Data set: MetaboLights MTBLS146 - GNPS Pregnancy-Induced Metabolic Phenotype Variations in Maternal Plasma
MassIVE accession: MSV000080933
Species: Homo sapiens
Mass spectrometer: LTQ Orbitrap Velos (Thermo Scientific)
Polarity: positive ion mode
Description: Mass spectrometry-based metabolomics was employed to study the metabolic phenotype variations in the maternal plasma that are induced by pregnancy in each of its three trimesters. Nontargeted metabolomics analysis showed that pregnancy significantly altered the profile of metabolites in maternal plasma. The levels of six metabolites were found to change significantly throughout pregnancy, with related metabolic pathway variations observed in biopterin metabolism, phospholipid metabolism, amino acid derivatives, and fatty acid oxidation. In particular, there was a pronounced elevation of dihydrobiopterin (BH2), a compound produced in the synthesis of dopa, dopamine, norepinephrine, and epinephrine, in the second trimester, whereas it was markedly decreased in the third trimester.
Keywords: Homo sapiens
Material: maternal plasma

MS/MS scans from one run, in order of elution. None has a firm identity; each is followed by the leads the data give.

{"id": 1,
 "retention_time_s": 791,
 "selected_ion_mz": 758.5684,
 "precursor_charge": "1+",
 "ions": {"478.3611": [39, "C25H53NO5P+"], "479.3873": [11, "C26H56O5P+"], "496.3683": 100, "497.3296": 29, "498.3545": [5, "C24H53NO7P+"], "502.3281": [66, "C26H49NO6P+"], "503.3191": 23, "504.3040": [5, "C25H47NO7P+"], "520.3008": [22, "C25H47NO8P+"], "521.3294": 6, "575.4943": 22, "576.4996": 10}}
Assignment: Composition C42H81NO8P+; not identified further. A better scan would help confirm this. (p = 0.91)

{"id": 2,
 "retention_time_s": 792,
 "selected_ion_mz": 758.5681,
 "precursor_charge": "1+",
 "ions": {"478.3996": [38, "C26H57NO4P+"], "479.3904": 10, "496.4123": [100, "C26H59NO5P+"], "497.4193": [29, "C30H57O5+"], "498.4024": [4, "C29H57NO3P+"], "502.3885": 72, "503.3818": 20, "504.4105": 5, "520.3929": 17, "521.3535": 7, "575.5881": 23, "576.5739": [10, "C38H74NO2+ (C4H7O6P lost)"]}}
Assignment: Best ion formula, uncertain: C42H81NO8P+. A better scan would help confirm this. (p = 0.67)

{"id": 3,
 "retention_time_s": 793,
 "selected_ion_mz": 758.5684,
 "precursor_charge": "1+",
 "ions": {"478.4338": [35, "C27H61NO3P+"], "479.4227": [10, "C27H60O4P+"], "496.4152": [100, "C26H59NO5P+"], "497.4103": [31, "C30H58O3P+"], "498.3983": 5, "502.4153": 65, "503.3901": 21, "504.3949": 5, "520.3630": 18, "521.3729": 7, "575.5607": 23, "576.5825": 10, "698.6627": 3}}
Assignment: Likely the lipid PC 34:2 (C42H80NO8P, [M+H]+). A better scan would help confirm this. (p = 0.82)

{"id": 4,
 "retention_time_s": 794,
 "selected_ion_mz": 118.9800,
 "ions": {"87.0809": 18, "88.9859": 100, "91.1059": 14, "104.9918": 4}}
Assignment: Reads as inorganic or metal-containing ion. A better scan would help confirm this. (p = 0.78)

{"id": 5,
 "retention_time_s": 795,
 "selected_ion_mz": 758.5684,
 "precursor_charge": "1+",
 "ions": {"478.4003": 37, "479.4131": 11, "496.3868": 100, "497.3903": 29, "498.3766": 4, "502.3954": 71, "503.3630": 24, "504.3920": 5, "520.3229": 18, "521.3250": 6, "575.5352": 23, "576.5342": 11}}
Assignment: Composition C42H81NO8P+; not identified further. A better scan would help confirm this.

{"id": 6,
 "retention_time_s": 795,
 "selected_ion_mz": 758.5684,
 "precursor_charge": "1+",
 "ions": {"478.4070": 36, "479.4133": 12, "496.3773": [100, "C25H55NO6P+"], "497.3774": [31, "C29H54O4P+"], "498.3896": [6, "C25H57NO6P+"], "502.3786": 71, "503.3581": 21, "504.3821": 5, "520.3565": 17, "521.3401": 5, "575.5355": 21, "576.5414": 11}}
Assignment: Tentatively the lipid PC 34:2 (C42H80NO8P, [M+H]+). A better scan would help confirm this. (p = 0.57)

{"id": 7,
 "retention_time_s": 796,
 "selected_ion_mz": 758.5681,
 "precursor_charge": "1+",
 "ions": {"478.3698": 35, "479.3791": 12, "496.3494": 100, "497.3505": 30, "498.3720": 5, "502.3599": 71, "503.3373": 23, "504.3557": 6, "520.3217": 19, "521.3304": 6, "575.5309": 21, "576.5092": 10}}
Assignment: Best ion formula, uncertain: C42H81NO8P+. A better scan would help confirm this.

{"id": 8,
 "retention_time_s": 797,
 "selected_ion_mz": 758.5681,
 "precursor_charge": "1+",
 "ions": {"478.3978": [39, "C26H57NO4P+"], "479.3973": 13, "496.3902": [100, "C29H55NO3P+"], "497.4053": 31, "498.4253": 5, "502.3898": 75, "503.3809": 24, "504.4037": [6, "C31H54NO4+"], "520.3873": 20, "521.3632": [7, "C27H54O7P+"], "575.5720": 25, "576.5737": 11, "698.5915": 4}}
Assignment: Best ion formula, uncertain: C42H81NO8P+. A better scan would help confirm this. (p = 0.77)

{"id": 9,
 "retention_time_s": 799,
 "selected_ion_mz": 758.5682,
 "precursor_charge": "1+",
 "ions": {"478.4285": [35, "C30H56NO3+"], "479.4501": [9, "C31H59O3+"], "496.3989": [100, "C29H54NO5+"], "497.4229": [29, "C30H57O5+"], "498.3851": 4, "502.4084": 67, "503.3952": 21, "504.3356": 5, "520.3599": 16, "521.4128": [7, "C32H58O3P+"], "575.5863": 21, "576.5689": 10, "698.5951": 3}}
Assignment: Composition C42H81NO8P+; not identified further. A better scan would help confirm this. (p = 0.91)

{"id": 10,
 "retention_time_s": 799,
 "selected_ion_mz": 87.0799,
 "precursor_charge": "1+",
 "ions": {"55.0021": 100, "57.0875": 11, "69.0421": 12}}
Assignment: Best ion formula, uncertain: C5H11O+. A better scan would help confirm this. Much of the strong signal is not assigned to this ion.

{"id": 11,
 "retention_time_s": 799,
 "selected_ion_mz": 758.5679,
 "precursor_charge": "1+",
 "ions": {"478.3870": [38, "C29H52NO4+"], "479.3934": 10, "496.3704": 100, "497.3755": 32, "498.3820": 5, "502.3642": [68, "C27H53NO5P+"], "503.3599": 23, "504.3607": 5, "520.3723": [20, "C27H55NO6P+"], "521.3809": 6, "575.5605": 23, "576.5494": 10, "698.5372": 3}}
Assignment: Best ion formula, uncertain: C42H81NO8P+. A better scan would help confirm this. (p = 0.75)

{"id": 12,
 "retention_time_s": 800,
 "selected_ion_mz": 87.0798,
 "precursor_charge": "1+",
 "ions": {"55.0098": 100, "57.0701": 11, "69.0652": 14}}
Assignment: Best ion formula, uncertain: C5H11O+. A better scan would help confirm this. Much of the strong signal is not assigned to this ion.

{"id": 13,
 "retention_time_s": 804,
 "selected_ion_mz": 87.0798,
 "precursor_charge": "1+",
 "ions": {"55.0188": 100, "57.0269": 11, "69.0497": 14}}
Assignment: Best ion formula, uncertain: C5H11O+. A better scan would help confirm this. Much of the strong signal is not assigned to this ion.

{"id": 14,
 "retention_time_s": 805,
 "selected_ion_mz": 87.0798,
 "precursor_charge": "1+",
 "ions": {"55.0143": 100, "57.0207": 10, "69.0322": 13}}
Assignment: Best ion formula, uncertain: C5H11O+. A better scan would help confirm this. Much of the strong signal is not assigned to this ion.

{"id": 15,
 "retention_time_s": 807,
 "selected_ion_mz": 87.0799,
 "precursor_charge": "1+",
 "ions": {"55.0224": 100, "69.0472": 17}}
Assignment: Best ion formula, uncertain: C5H11O+. A better scan would help confirm this. Much of the strong signal is not assigned to this ion.

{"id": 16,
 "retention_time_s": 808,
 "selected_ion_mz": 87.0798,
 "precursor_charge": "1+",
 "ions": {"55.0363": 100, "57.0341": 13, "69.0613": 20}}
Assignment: Best ion formula, uncertain: C5H11O+. A better scan would help confirm this. Much of the strong signal is not assigned to this ion.

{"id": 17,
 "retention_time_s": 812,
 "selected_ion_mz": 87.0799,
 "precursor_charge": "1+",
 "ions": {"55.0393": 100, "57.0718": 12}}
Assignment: Best ion formula, uncertain: C5H11O+. A better scan would help confirm this. Much of the strong signal is not assigned to this ion.

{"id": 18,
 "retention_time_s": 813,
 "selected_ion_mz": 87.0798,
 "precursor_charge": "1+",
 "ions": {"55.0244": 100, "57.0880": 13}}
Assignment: Best ion formula, uncertain: C5H11O+. A better scan would help confirm this. Much of the strong signal is not assigned to this ion.

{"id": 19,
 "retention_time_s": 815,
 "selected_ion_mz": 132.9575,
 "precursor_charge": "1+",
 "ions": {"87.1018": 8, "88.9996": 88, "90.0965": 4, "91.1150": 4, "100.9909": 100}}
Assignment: Reads as inorganic or metal-containing ion. A better scan would help confirm this. (p = 0.71)
